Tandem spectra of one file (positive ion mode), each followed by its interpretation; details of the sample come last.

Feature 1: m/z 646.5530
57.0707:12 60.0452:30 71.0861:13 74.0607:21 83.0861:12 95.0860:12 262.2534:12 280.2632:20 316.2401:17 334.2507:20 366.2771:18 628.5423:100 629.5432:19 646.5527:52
By mass alone: 95.0860 C7H11+, 83.0861 C6H11+, 74.0607 C3H8NO+, 71.0861 C5H11+. Eluted at 16.0 min.

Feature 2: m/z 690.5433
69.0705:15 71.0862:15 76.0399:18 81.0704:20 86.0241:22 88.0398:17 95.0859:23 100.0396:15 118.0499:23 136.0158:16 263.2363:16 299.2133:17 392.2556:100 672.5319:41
By mass alone: 118.0499 C4H8NO3+, 100.0396 C4H6NO2+, 95.0859 C7H11+, 88.0398 C3H6NO2+, 86.0241 C3H4NO2+, 81.0704 C6H9+, 76.0399 C2H6NO2+, 71.0862 C5H11+, 69.0705 C5H9+. Eluted at 16.0 min.

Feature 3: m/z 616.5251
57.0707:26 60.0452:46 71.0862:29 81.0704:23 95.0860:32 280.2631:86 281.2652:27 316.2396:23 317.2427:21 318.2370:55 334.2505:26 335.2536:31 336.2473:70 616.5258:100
By mass alone: 95.0860 C7H11+, 81.0704 C6H9+, 71.0862 C5H11+. Eluted at 16.0 min.

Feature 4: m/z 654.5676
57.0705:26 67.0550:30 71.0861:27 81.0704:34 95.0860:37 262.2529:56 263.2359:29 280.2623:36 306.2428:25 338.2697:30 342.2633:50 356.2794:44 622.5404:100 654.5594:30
Tentative composition C39H76NO6+. Eluted at 16.0 min.
Annotated peaks: m/z 57.0705 C4H9+; m/z 67.0550 C5H7+; m/z 71.0861 C5H11+; m/z 81.0704 C6H9+; m/z 95.0860 C7H11+; m/z 262.2529 C18H32N+; m/z 306.2428 C19H32NO2+; m/z 338.2697 C20H36NO3+; m/z 356.2794 C20H38NO4+; m/z 622.5404 C38H72NO5+ (CH4O lost)

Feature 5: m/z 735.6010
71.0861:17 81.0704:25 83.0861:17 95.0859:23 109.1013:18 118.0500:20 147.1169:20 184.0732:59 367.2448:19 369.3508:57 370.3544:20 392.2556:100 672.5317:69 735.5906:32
By mass alone: 147.1169 C11H15+, 118.0500 C4H8NO3+, 109.1013 C8H13+, 95.0859 C7H11+, 83.0861 C6H11+, 81.0704 C6H9+, 71.0861 C5H11+. Eluted at 16.1 min.

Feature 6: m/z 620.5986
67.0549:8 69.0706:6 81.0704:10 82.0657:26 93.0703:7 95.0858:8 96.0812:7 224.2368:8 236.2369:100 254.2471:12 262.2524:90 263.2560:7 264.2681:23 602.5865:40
Composition C40H78NO3+; not identified further. Eluted at 16.1 min.

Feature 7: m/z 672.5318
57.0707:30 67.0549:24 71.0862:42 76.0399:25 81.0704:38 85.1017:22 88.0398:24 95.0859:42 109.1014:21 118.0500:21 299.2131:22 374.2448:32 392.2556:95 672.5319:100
By mass alone: 118.0500 C4H8NO3+, 109.1014 C8H13+, 95.0859 C7H11+, 88.0398 C3H6NO2+, 85.1017 C6H13+, 81.0704 C6H9+, 76.0399 C2H6NO2+, 71.0862 C5H11+, 67.0549 C5H7+. Eluted at 16.0 min.

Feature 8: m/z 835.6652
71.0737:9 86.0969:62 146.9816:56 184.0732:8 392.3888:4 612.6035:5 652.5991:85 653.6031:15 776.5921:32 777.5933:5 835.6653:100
Composition C47H93N2NaO6P+; not identified further. Eluted at 16.0 min.

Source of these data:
Species: Homo sapiens
Instrument: Q-Exactive MS
Study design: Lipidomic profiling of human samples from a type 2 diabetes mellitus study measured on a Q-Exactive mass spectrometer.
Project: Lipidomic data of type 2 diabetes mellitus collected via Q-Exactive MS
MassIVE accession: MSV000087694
